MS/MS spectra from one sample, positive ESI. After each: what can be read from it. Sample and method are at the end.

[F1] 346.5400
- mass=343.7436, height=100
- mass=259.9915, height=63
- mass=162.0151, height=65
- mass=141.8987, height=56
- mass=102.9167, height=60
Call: Reads as inorganic or metal-containing ion. (p = 0.65). RT 12.9 min.

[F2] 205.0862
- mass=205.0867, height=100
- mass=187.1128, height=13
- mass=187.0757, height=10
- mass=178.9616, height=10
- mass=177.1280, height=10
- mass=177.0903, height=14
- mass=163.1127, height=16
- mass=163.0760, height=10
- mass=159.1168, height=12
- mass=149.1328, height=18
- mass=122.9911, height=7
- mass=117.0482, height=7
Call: Tentative composition C12H13O3+. A better scan would help confirm this. RT 13.0 min.

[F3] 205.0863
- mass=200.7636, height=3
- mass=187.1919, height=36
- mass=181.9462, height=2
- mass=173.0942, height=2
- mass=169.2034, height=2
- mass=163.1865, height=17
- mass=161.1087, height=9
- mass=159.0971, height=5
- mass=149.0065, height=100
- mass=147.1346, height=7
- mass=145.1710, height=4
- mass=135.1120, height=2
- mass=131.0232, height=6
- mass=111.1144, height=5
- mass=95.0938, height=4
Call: Tentative composition C12H13O3+. A better scan would help confirm this. Some main peaks are unassigned, so the spectrum may be mixed. RT 12.9 min.

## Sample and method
Mass spectrometer: LTQ Velos ETD
Method: LC-MS/MS lipidomics, positive mode
Run type: pooled QC
Dataset: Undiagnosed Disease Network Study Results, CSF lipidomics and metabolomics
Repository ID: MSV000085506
